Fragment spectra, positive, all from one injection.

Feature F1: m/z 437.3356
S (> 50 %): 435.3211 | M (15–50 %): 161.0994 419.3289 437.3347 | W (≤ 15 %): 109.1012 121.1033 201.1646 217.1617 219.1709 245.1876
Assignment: Ion formula probably C28H46NaO2+. This ion alone may not settle the call. RT = 8.2 min

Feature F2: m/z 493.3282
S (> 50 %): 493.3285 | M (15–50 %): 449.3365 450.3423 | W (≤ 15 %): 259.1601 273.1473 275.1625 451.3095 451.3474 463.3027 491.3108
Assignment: Ion formula probably C30H46NaO4+. Confidence 0.53. RT = 8.4 min.
Peak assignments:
- 493.3285 precursor
- 449.3365 C29H46NaO2+ loss of CO2

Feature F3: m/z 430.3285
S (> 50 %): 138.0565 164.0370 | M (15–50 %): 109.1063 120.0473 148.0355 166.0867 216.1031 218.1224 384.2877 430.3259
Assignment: Mass differences fit C2H6O to 384.2877. RT = 8.3 min

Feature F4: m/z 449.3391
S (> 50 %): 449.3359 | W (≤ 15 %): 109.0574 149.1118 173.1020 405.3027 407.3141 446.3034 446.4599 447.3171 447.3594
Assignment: Ion formula probably C29H46NaO2+. This ion alone may not settle the call. RT = 8.4 min

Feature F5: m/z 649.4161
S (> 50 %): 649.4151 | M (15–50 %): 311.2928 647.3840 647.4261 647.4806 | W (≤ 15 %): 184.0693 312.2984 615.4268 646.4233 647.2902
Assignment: Mass differences fit H2S to 615.4268. RT = 7.8 min

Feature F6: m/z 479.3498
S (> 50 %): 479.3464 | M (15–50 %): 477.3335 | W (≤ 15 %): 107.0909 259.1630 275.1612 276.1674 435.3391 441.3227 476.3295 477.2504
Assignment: Ion formula probably C30H48NaO3+. This ion alone may not settle the call. RT = 8.7 min

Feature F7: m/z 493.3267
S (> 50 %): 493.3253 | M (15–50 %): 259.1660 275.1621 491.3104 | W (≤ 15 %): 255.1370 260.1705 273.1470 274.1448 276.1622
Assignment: Tentative formulas, best first: C27H45N2O6+ (score 0.72, explains 86%). If right, neutral C27H44N2O6, [M+H]+. Under C27H45N2O6+: peaks explained: 274.1448 C16H20NO3+, 273.1470 C17H21O3+, 259.1660 C12H23N2O4+. RT = 8.0 min

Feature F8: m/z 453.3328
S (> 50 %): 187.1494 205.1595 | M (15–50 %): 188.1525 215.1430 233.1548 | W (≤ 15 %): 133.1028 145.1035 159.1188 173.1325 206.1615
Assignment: The ion is C30H45O3+. This scan alone may not settle the call. Confidence 0.93. RT = 7.6 min.
Peak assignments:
- 233.1548 C15H21O2+
- 215.1430 C15H19O+
- 205.1595 C14H21O+
- 187.1494 C14H19+
- 173.1325 C13H17+

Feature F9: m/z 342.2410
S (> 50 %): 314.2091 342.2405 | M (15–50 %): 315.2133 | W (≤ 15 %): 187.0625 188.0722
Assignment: C22H32NO2+; most likely C22H31NO2 as [M+H]+. No structure assigned. Confidence 0.79. RT = 7.8 min.
Peak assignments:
- 342.2405 precursor
- 314.2091 C20H28NO2+ loss of C2H4
Possible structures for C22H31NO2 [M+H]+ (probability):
- 0.18 CCCCCCCCCCc1cc(C(=O)OCC)c2ccccc2n1 (in silico)
- 0.82 other

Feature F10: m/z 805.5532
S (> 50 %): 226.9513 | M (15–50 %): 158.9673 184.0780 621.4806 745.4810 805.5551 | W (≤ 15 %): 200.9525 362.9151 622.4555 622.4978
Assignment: Ion formula probably C46H79NO8P+. The selected precursor is its M+1 isotope peak. RT = 12.0 min

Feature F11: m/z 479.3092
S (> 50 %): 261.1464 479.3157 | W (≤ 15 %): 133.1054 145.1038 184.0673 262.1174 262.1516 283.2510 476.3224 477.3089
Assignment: Ion formula probably C29H44NaO4+. This ion alone may not settle the call. Confidence 0.82. RT = 7.4 min

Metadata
Source given for the study: animalia
Instrument: maXis
Preparation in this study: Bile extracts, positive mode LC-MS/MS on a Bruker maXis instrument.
Method: positive mode LC-MS/MS, maXis
Material: bile
Dataset: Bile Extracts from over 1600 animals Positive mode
Tags: Bile Acids, Animals, Bile Salts
